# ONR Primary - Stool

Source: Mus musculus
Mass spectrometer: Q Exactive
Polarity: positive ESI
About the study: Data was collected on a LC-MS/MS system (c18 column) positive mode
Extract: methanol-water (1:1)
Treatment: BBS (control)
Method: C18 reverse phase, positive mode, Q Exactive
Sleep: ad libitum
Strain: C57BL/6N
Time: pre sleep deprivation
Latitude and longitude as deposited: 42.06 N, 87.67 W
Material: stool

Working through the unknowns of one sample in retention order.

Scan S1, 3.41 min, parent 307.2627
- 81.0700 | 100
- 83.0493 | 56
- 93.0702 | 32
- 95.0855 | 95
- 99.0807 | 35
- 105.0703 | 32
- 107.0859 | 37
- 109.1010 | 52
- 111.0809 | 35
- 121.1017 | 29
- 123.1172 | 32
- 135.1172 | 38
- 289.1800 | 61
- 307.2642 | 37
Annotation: Fragments with one fitting formula: 135.1172 C10H15+, 123.1172 C9H15+, 121.1017 C9H13+, 111.0809 C7H11O+, 109.1010 C8H13+, 107.0859 C8H11+, 105.0703 C8H9+, 99.0807 C6H11O+, 95.0855 C7H11+, 93.0702 C7H9+, 83.0493 C5H7O+, 81.0700 C6H9+.

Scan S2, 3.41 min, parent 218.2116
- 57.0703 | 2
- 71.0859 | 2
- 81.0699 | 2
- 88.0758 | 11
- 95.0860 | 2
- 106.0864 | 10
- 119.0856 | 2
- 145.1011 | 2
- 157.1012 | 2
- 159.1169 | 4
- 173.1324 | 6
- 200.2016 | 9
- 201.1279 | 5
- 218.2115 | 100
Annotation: C12H28NO2+; most likely C12H27NO2 as [M+H]+. No structure assigned.
Structure candidates, most likely first: 2-[2-hydroxyethyl(octyl)amino]ethanol, CCCCCCCCN(CCO)CCO as [M+H]+ (39%); Dodecanoic acid, CCCCCCCCCCCC(=O)O as [M+NH4]+ (12%); none of these (49%)
Fragment ions: m/z 218.2115 precursor; m/z 200.2016 C12H26NO+ loss of H2O; m/z 106.0864 C4H12NO2+; m/z 95.0860 C7H11+; m/z 88.0758 C4H10NO+; m/z 81.0699 C6H9+; m/z 71.0859 C5H11+; m/z 57.0703 C4H9+

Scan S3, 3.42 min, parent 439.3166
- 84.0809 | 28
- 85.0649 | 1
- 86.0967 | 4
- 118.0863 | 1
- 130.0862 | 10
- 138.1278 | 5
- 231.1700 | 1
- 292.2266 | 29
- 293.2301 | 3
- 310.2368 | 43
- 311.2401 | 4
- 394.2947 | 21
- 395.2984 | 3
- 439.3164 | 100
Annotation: Best ion formula, uncertain: C24H43N2O5+. This scan alone may not settle the call.
Fragment ions: m/z 439.3164 precursor; m/z 394.2947 C23H40NO4+ loss of CH3NO; m/z 310.2368 C18H32NO3+; m/z 292.2266 C18H30NO2+; m/z 138.1278 C9H16N+; m/z 130.0862 C6H12NO2+; m/z 86.0967 C5H12N+; m/z 84.0809 C5H10N+

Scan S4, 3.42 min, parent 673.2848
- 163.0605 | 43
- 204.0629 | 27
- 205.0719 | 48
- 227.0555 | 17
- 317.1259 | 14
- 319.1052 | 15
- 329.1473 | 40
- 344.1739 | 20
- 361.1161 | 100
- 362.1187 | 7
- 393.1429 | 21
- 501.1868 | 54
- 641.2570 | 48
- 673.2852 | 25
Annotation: C34H42N4NaO9+; most likely C34H42N4O9 as [M+Na]+. No structure assigned. This scan alone may not settle the call.
Fragment ions: m/z 673.2852 precursor; m/z 641.2570 C33H38N4NaO8+ loss of CH4O; m/z 344.1739 C20H23N3NaO+; m/z 329.1473 C16H22N2NaO4+; m/z 205.0719 C9H9N4O2+; m/z 204.0629 C9H11NNaO3+

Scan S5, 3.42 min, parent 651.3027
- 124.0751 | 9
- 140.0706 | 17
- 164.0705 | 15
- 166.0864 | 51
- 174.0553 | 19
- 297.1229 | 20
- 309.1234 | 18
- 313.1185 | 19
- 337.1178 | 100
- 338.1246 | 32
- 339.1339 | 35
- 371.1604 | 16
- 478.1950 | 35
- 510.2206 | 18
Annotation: C34H43N4O9+; most likely C34H42N4O9 as [M+H]+. No structure assigned.
Fragment ions: m/z 371.1604 C20H23N2O5+; m/z 339.1339 C19H19N2O4+; m/z 338.1246 C16H20NO7+; m/z 337.1178 C19H17N2O4+; m/z 313.1185 C17H17N2O4+; m/z 309.1234 C18H17N2O3+; m/z 297.1229 C17H17N2O3+; m/z 174.0553 C10H8NO2+; m/z 166.0864 C9H12NO2+; m/z 164.0705 C9H10NO2+; m/z 140.0706 C7H10NO2+; m/z 124.0751 C7H10NO+

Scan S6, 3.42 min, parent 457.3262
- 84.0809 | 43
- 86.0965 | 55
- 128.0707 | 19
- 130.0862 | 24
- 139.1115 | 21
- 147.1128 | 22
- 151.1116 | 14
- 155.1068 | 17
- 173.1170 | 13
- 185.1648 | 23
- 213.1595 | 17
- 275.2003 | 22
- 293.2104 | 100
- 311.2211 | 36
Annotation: Best ion formula, uncertain: C24H45N2O6+. This scan alone may not settle the call.
Fragment ions: m/z 311.2211 C18H31O4+; m/z 293.2104 C18H29O3+; m/z 213.1595 C11H21N2O2+; m/z 185.1648 C10H21N2O+; m/z 173.1170 C9H17O3+; m/z 155.1068 C9H15O2+; m/z 151.1116 C10H15O+; m/z 147.1128 C6H15N2O2+; m/z 139.1115 C9H15O+; m/z 130.0862 C6H12NO2+; m/z 128.0707 C6H10NO2+; m/z 86.0965 C5H12N+; m/z 84.0809 C5H10N+

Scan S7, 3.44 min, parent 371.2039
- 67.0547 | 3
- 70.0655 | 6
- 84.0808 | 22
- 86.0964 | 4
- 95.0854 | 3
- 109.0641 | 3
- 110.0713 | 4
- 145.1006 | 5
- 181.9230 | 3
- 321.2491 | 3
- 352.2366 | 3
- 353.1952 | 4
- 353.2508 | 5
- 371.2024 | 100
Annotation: Fragments with one fitting formula: 145.1006 C11H13+, 110.0713 C5H8N3+, 95.0854 C7H11+, 86.0964 C5H12N+, 84.0808 C5H10N+, 70.0655 C4H8N+, 67.0547 C5H7+. Possible markers: 110.0713 (histidine immonium), 86.0964 (leucine or isoleucine immonium), 84.0808 (lysine or pipecolate immonium). Tentative formulas, best first: C15H27N6O5+ (score 0.25, explains 74%).

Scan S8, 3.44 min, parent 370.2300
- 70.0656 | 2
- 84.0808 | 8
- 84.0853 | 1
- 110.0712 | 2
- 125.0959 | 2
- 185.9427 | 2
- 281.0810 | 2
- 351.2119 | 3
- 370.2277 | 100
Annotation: Fragments with one fitting formula: 110.0712 C5H8N3+, 84.0808 C5H10N+, 70.0656 C4H8N+. Possible markers: 110.0712 (histidine immonium), 84.0808 (lysine or pipecolate immonium), 70.0656 (proline immonium).
